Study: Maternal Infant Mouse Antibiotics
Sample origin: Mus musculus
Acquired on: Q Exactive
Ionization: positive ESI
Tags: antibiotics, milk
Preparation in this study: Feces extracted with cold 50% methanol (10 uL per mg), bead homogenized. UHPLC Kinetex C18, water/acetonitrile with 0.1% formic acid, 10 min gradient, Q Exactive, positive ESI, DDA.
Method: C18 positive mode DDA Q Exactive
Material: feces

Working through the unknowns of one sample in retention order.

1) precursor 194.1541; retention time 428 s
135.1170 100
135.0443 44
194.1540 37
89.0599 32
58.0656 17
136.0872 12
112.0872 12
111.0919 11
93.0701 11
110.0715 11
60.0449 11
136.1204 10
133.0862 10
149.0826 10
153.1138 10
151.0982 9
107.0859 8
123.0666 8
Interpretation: Composition C12H20NO+; not identified further. This scan alone may not settle the call.

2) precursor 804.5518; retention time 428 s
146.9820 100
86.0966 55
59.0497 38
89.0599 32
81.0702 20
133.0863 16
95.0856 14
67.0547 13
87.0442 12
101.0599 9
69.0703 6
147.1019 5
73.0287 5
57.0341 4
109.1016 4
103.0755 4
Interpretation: Ion formula probably C44H80NNaO8P+.
Annotated peaks: 57.0341 = C3H5O+; 59.0497 = C3H7O+; 67.0547 = C5H7+; 69.0703 = C5H9+; 73.0287 = C3H5O2+; 81.0702 = C6H9+; 86.0966 = C5H12N+; 87.0442 = C4H7O2+; 95.0856 = C7H11+; 101.0599 = C5H9O2+; 103.0755 = C5H11O2+; 109.1016 = C8H13+; 146.9820 = C2H5NaO4P+; 147.1019 = C7H15O3+

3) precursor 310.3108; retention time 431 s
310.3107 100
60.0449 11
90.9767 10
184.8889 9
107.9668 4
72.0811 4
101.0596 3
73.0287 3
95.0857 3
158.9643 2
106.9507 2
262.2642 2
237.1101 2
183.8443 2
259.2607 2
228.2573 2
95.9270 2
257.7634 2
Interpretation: Ion formula probably C20H40NO+. This scan alone may not settle the call.

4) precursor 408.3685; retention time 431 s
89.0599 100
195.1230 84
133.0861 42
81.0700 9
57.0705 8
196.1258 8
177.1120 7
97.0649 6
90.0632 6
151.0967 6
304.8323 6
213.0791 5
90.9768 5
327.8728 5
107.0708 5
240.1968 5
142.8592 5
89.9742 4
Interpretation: [M+NH4]+ of C22H46O5; a weak lead is 2-[2-[2-(2-tetradecoxyethoxy)ethoxy]ethoxy]ethanol, CCCCCCCCCCCCCCOCCOCCOCCOCCO or something close to it.
Chance of each structure for C22H46O5 [M+NH4]+: 2-[2-[2-(2-tetradecoxyethoxy)ethoxy]ethoxy]ethanol, CCCCCCCCCCCCCCOCCOCCOCCOCCO, p=62%; something else, p=38%
Annotated peaks: 57.0705 = C4H9+; 81.0700 = C6H9+; 97.0649 = C6H9O+; 107.0708 = C4H11O3+; 151.0967 = C6H15O4+; 195.1230 = C8H19O5+

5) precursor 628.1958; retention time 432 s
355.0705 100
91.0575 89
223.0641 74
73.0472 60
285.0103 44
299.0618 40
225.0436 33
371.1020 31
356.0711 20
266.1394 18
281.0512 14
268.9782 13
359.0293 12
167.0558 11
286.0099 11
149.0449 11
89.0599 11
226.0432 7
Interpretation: Low-mass fragments fit 149.0449 C5H9O5+, 89.0599 C4H9O2+. No formula scored well. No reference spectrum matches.

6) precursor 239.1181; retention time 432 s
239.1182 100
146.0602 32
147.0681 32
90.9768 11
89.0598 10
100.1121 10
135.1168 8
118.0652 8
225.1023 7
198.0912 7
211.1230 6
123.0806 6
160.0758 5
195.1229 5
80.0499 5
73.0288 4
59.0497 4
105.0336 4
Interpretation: Ion C15H15N2O+, likely [M+H]+ of C15H14N2O; structure open. This scan alone may not settle the call.
Annotated peaks: 59.0497 = C3H7O+; 80.0499 = C5H6N+; 105.0336 = C7H5O+; 118.0652 = C8H8N+; 123.0806 = C8H11O+; 146.0602 = C9H8NO+ (C6H7N lost); 147.0681 = C9H9NO+•; 160.0758 = C10H10NO+ (C5H5N lost); 198.0912 = C13H12NO+ (C2H3N lost); 211.1230 = C14H15N2+ (CO lost); 225.1023 = C14H13N2O+ (CH2 lost); 239.1182 = C15H15N2O+ (precursor)

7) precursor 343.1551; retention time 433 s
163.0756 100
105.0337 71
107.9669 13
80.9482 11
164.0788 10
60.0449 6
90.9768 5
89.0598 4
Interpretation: [M+H]+ of C20H22O5; best candidate, uncertain: Di(propylene glycol) dibenzoate, CC(COCC(C)OC(=O)c1ccccc1)OC(=O)c1ccccc1. This scan alone may not settle the call.
Chance of each structure for C20H22O5 [M+H]+: Di(propylene glycol) dibenzoate, CC(COCC(C)OC(=O)c1ccccc1)OC(=O)c1ccccc1, p=52%; 2-(2-benzoyloxypropoxy)propyl benzoate, CC(COC(=O)c1ccccc1)OCC(C)OC(=O)c1ccccc1, p=7%; 3-(3-benzoyloxypropoxy)propyl benzoate, O=C(OCCCOCCCOC(=O)c1ccccc1)c1ccccc1, p=4%; something else, p=37%
Annotated peaks: 105.0337 = C7H5O+; 163.0756 = C10H11O2+

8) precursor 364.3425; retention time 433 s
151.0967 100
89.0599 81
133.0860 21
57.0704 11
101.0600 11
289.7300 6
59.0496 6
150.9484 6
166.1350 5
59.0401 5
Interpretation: Ion C20H46NO4+, likely [M+NH4]+ of C20H42O4; structure open. Class: Organooxygen compounds.
Chance of each structure for C20H42O4 [M+NH4]+: 2-[2-(2-tetradecoxyethoxy)ethoxy]ethanol, CCCCCCCCCCCCCCOCCOCCOCCO, p=51%; 2-[2-(2-tetradecan-2-yloxyethoxy)ethoxy]ethanol, CCCCCCCCCCCCC(C)OCCOCCOCCO, p=5%; something else, p=44%
Annotated peaks: 57.0704 = C4H9+; 59.0496 = C3H7O+; 101.0600 = C5H9O2+; 151.0967 = C6H15O4+

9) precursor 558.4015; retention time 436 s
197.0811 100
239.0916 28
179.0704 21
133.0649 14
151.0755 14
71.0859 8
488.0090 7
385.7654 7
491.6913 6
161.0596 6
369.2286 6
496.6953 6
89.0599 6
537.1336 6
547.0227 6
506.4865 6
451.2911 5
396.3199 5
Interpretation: Ion C30H56NO8+, likely [M+NH4]+ of C30H52O8; structure open.
Annotated peaks: 71.0859 = C5H11+; 133.0649 = C9H9O+; 151.0755 = C9H11O2+; 161.0596 = C10H9O2+; 179.0704 = C10H11O3+; 197.0811 = C10H13O4+; 239.0916 = C12H15O5+; 369.2286 = C20H33O6+

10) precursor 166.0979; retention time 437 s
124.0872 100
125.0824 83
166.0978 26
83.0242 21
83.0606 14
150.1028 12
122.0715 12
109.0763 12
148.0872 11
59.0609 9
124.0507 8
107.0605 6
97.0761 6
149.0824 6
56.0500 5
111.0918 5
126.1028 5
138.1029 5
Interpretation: Ion C8H12N3O+, likely [M+H]+ of C8H11N3O; structure open.
Chance of each structure for C8H11N3O [M+H]+: N-(2,5-dimethylpyrimidin-4-yl)acetamide, CC(=O)Nc1nc(C)ncc1C (in silico), p=9%; CC(=O)Nc1cnc(C)nc1C (in silico), p=4%; CC(=O)Nc1nc(C)cnc1C (in silico), p=4%; something else, p=83%
Annotated peaks: 56.0500 = C3H6N+; 59.0609 = C2H7N2+; 83.0242 = C3H3N2O+ (C5H9N lost); 83.0606 = C4H7N2+ (C4H5NO lost); 97.0761 = C5H9N2+ (C3H3NO lost); 107.0605 = C6H7N2+ (C2H5NO lost); 109.0763 = C6H9N2+ (C2H3NO lost); 111.0918 = C6H11N2+ (C2HNO lost); 122.0715 = C6H8N3+ (C2H4O lost); 124.0507 = C5H6N3O+ (C3H6 lost); 124.0872 = C6H10N3+ (C2H2O lost); 138.1029 = C7H12N3+ (CO lost); 148.0872 = C8H10N3+ (H2O lost); 166.0978 = C8H12N3O+ (precursor)

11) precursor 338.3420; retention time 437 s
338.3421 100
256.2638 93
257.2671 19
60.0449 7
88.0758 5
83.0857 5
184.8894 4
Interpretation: Likely N-cyclohexylhexadecanamide, CCCCCCCCCCCCCCCC(=O)NC1CCCCC1 or a close isomer (C22H43NO, [M+H]+). Class: Fatty Acyls.
Chance of each structure for C22H43NO [M+H]+: N-cyclohexylhexadecanamide, CCCCCCCCCCCCCCCC(=O)NC1CCCCC1, p=73%; something else, p=27%
Annotated peaks: 60.0449 = C2H6NO+; 83.0857 = C6H11+; 88.0758 = C4H10NO+; 256.2638 = C16H34NO+ (C6H10 lost); 338.3421 = C22H44NO+ (precursor)

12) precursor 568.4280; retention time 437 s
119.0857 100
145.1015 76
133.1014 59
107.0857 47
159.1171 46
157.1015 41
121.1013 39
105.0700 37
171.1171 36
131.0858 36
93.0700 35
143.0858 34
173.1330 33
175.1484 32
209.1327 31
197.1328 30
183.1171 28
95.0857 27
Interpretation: Low-mass fragments fit 173.1330 C13H17+, 171.1171 C13H15+, 159.1171 C12H15+, 157.1015 C12H13+, 145.1015 C11H13+, 143.0858 C11H11+, 133.1014 C10H13+, 131.0858 C10H11+, 121.1013 C9H13+, 119.0857 C9H11+, 107.0857 C8H11+, 105.0700 C8H9+, 95.0857 C7H11+, 93.0700 C7H9+. No formula scored well. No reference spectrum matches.

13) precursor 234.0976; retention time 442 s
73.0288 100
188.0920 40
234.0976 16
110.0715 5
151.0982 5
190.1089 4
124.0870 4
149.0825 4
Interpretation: Ion formula probably C9H16NO6+. This spectrum alone may not be enough to confirm it.
Chance of each structure for C9H15NO6 [M+H]+: 2-[bis(2-formyloxyethyl)amino]ethyl formate, O=COCCN(CCOC=O)CCOC=O, p=30%; 3-[bis(2-formyloxyethyl)amino]propanoic acid, O=COCCN(CCOC=O)CCC(=O)O, p=4%; 3-[bis(2-carboxyethyl)amino]propanoic acid, O=C(O)CCN(CCC(=O)O)CCC(=O)O, p=3%; something else, p=63%
Annotated peaks: 73.0288 = C3H5O2+; 188.0920 = C8H14NO4+ (CH2O2 lost); 234.0976 = C9H16NO6+ (precursor)

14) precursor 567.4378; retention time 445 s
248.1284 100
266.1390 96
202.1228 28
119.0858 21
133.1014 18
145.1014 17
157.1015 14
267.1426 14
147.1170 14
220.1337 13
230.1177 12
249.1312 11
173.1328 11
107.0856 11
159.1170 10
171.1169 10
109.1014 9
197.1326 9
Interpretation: Tentative formulas, best first: C32H59N2O6+, score 0.84. If right, neutral C32H55NO6, [M+NH4]+. Assuming C32H59N2O6+: assigned ions: 266.1390 C14H20NO4+, 248.1284 C14H18NO3+, 230.1177 C14H16NO2+, 220.1337 C13H18NO2+, 202.1228 C13H16NO+, 197.1326 C15H17+, 173.1328 C13H17+, 171.1169 C13H15+, 159.1170 C12H15+, 157.1015 C12H13+, 147.1170 C11H15+, 145.1014 C11H13+, 133.1014 C10H13+, 119.0858 C9H11+, 109.1014 C8H13+, 107.0856 C8H11+. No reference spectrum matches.

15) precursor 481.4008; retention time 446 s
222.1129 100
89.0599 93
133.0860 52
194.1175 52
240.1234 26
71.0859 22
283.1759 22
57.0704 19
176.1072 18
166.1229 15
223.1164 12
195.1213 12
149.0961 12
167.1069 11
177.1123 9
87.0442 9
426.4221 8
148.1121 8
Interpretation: Ion C28H53N2O4+, likely [M+NH4]+ of C28H49NO4; structure open.
Annotated peaks: 57.0704 = C4H9+; 71.0859 = C5H11+; 87.0442 = C4H7O2+; 148.1121 = C10H14N+; 149.0961 = C10H13O+; 166.1229 = C10H16NO+; 167.1069 = C10H15O2+; 176.1072 = C11H14NO+; 194.1175 = C11H16NO2+; 222.1129 = C12H16NO3+; 240.1234 = C12H18NO4+
